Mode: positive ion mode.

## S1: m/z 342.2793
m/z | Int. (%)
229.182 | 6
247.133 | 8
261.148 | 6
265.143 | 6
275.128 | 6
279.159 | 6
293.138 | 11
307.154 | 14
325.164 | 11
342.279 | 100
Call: No confident formula. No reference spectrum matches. tR 7.4 min.

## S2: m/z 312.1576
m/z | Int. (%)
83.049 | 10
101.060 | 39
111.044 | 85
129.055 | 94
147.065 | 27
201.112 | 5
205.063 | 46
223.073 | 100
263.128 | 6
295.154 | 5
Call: By mass alone: 147.065 C6H11O4+, 129.055 C6H9O3+, 111.044 C6H7O2+, 101.060 C5H9O2+, 83.049 C5H7O+. No confident formula. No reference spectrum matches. tR 7.7 min.

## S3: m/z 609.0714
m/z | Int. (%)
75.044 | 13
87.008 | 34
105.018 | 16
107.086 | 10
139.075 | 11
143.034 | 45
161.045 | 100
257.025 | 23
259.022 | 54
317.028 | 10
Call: By mass alone: 161.045 C6H9O5+, 143.034 C6H7O4+, 139.075 C8H11O2+, 107.086 C8H11+, 105.018 C3H5O4+, 87.008 C3H3O3+, 75.044 C3H7O2+. No confident formula. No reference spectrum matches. tR 7.8 min.

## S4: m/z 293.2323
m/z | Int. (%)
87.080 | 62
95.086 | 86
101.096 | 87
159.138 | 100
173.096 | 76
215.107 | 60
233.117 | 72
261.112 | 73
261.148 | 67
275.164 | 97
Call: Ion formula probably C15H33O5+. Another ion of the same compound would help confirm this. tR 8.0 min.

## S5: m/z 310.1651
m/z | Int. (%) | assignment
161.096 | 6 | C11H13O+
189.091 | 41 | C12H13O2+
219.138 | 6 | C14H19O2+ loss of C2H5NO3
221.117 | 100 | C13H17O3+ loss of C3H7NO2
275.164 | 6 | 
275.201 | 7 | 
292.191 | 16 | 
293.139 | 7 | C16H21O5+ loss of NH3
293.175 | 10 | 
293.211 | 6 | 
Call: C16H24NO5+; most likely C16H20O5 as [M+NH4]+. No structure assigned. tR 8.1 min.

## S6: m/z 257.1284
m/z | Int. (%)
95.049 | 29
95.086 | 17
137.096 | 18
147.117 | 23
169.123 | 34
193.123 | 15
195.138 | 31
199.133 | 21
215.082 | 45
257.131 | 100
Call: Losses from the precursor: C3H6 to 215.082. By mass alone: 147.117 C11H15+, 137.096 C9H13O+, 95.086 C7H11+, 95.049 C6H7O+. No confident formula. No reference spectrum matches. tR 8.8 min.

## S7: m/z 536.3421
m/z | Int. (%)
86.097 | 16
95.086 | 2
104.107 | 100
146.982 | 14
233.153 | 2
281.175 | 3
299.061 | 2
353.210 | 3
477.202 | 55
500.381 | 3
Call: By mass alone: 104.107 C5H14NO+, 86.097 C5H12N+. Often a marker: 104.107 (choline); isomers are possible. No confident formula. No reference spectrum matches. tR 9.2 min.

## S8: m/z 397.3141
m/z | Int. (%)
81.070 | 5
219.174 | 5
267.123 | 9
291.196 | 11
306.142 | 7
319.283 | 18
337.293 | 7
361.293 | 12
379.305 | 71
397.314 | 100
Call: Losses from the precursor: 2 H2O to 361.293. By mass alone: 81.070 C6H9+. No confident formula. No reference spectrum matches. tR 9.2 min.

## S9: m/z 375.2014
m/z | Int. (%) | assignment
83.049 | 23 | C5H7O+
95.086 | 19 | C7H11+
107.086 | 20 | C8H11+
111.044 | 87 | C6H7O2+
115.076 | 47 | C6H11O2+
129.055 | 38 | C6H9O3+
143.070 | 74 | C7H11O3+
161.081 | 46 | C7H13O4+
215.128 | 100 | C11H19O4+
357.206 | 18 | 
Call: Ion formula probably C18H31O8+. Another ion of the same compound would help confirm this. tR 9.4 min.

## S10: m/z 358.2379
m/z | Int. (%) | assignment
81.070 | 29 | C6H9+
95.086 | 40 | C7H11+
109.101 | 37 | C8H13+
121.101 | 27 | C9H13+
123.117 | 27 | C9H15+
133.101 | 30 | C10H13+
217.122 | 29 | C14H17O2+
249.148 | 49 | C15H21O3+
277.143 | 33 | 
309.172 | 100 | 
Call: Ion formula probably C22H32NO3+. tR 10.0 min.

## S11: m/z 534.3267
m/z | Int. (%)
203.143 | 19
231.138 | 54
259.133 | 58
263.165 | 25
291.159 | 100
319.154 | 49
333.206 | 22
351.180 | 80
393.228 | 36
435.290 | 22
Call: No confident formula. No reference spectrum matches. tR 10.5 min.

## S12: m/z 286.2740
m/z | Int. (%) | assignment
76.076 | 100 | C3H10NO+
91.891 | 12 | 
95.086 | 18 | C7H11+
109.101 | 24 | C8H13+
121.101 | 17 | C9H13+
123.117 | 13 | C9H15+
135.117 | 14 | C10H15+
268.263 | 31 | C17H34NO+ loss of H2O
269.247 | 43 | C17H33O2+ loss of NH3
286.274 | 26 | C17H36NO2+ (precursor)
Call: [M+H]+ of C17H35NO2; a weak lead is N-(2-hydroxypropyl)tetradecanamide, CCCCCCCCCCCCCC(=O)NCC(C)O or something close to it. Likely class: Fatty Acyls. tR 10.5 min.
Structure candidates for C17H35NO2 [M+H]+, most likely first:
- N-(2-hydroxypropyl)tetradecanamide, CCCCCCCCCCCCCC(=O)NCC(C)O, p=57%
- something else, p=43%

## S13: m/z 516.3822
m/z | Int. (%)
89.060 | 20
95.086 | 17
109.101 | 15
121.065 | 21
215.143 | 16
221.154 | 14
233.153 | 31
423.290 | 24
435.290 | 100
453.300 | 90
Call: By mass alone: 121.065 C8H9O+, 109.101 C8H13+, 95.086 C7H11+, 89.060 C4H9O2+. Often a marker: 89.060 (polyethylene glycol unit); isomers are possible. No confident formula. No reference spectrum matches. tR 10.7 min.

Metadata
Source given for the study: Ocean Environmental Samples
Instrument: Q Exactive
Method: Q Exactive LC-MS
Title: 220420 PlumesBlooms EnvMetabOrbi
Repository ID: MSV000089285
